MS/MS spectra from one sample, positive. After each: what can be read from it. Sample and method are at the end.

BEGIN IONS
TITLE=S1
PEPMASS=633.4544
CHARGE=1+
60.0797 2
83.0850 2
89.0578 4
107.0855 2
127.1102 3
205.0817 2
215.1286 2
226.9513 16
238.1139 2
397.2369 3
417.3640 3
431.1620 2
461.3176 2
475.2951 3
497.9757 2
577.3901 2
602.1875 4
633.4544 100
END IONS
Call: Tentative composition C32H66NaO10+. This ion alone may not settle the call. Eluted at 1310 s.

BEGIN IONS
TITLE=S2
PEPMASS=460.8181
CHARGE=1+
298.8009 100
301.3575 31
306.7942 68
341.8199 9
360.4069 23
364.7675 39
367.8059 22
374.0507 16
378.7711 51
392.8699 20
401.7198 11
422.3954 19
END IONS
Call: Reads as inorganic or metal-containing ion. (p = 0.65). Eluted at 1426 s.

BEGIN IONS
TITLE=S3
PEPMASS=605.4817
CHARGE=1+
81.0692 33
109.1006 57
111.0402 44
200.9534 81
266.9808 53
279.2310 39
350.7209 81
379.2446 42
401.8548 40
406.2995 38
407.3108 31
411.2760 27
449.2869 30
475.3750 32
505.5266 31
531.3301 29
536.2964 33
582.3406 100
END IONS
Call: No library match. No formula scored well. Fragments with one fitting formula: 109.1006 C8H13+, 81.0692 C6H9+. Eluted at 1353 s.

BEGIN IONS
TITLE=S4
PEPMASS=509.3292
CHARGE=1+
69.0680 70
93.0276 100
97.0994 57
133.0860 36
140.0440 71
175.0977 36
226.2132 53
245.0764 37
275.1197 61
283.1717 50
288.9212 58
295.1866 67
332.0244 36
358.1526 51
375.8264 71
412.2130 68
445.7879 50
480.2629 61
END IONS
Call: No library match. No formula scored well. Fragments with one fitting formula: 133.0860 C6H13O3+. Commonly read as 133.0860 (polyethylene glycol unit), though other structures fit. Eluted at 1342 s.

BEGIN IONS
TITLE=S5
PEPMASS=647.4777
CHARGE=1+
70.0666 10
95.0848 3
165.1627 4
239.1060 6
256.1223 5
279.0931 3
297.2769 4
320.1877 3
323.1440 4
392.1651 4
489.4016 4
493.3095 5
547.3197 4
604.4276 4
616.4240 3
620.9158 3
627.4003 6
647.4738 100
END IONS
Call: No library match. No formula scored well. Fragments with one fitting formula: 165.1627 C12H21+, 95.0848 C7H11+. Eluted at 1348 s.

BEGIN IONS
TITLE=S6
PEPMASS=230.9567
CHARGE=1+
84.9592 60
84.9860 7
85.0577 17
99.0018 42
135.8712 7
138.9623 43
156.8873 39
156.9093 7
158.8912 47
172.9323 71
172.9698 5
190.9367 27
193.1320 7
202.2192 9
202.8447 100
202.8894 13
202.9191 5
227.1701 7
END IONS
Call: Reads as inorganic or metal-containing ion. (p = 0.65). Eluted at 1435 s.

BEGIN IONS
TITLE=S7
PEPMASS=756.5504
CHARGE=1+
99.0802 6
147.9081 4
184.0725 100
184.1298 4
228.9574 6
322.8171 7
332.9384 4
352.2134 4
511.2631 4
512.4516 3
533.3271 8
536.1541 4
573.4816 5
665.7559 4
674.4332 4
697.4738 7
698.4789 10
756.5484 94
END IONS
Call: Fragment formulas: 184.0725 C5H15NO4P+, 99.0802 C6H11O+. A weak lead: PC 34:3, C42H78NO8P, [M+H]+. (p = 0.57). Eluted at 1355 s.

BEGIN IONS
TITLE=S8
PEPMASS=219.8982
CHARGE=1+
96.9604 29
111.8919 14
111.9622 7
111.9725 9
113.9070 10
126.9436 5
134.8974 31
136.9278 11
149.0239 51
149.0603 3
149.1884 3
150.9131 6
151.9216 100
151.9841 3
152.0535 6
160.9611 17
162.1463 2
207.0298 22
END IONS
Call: Reads as inorganic or metal-containing ion. (p = 0.65). Eluted at 1437 s.

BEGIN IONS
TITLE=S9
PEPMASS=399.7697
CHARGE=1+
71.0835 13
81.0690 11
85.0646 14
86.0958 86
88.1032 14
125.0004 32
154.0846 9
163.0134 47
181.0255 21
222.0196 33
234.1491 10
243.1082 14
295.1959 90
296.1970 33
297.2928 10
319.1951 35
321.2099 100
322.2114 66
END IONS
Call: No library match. No formula scored well. Fragments with one fitting formula: 86.0958 C5H12N+, 81.0690 C6H9+. Commonly read as 86.0958 (leucine or isoleucine immonium), though other structures fit. Eluted at 1364 s.

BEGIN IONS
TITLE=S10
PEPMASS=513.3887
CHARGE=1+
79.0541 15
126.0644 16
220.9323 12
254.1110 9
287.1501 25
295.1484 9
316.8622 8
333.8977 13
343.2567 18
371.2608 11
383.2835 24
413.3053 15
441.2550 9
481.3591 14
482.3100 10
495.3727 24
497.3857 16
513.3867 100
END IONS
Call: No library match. No formula scored well. Fragments with one fitting formula: 79.0541 C6H7+. Eluted at 1350 s.

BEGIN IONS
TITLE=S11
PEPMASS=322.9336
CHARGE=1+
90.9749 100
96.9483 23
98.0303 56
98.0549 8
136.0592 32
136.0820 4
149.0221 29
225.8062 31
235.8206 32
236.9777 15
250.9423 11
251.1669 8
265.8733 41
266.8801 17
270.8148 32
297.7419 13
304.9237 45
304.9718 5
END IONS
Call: Reads as inorganic or metal-containing ion. (p = 0.65). Eluted at 1426 s.

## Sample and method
Species: Homo sapiens
MS platform: 6540 Q-TOF LC/MS
Sample metadata: time: 16 h; treatment: anti-CD3/CD28 antibodies; material: MAIT cells (CD161+ TCR Va7.2+), intracellular extract
Title: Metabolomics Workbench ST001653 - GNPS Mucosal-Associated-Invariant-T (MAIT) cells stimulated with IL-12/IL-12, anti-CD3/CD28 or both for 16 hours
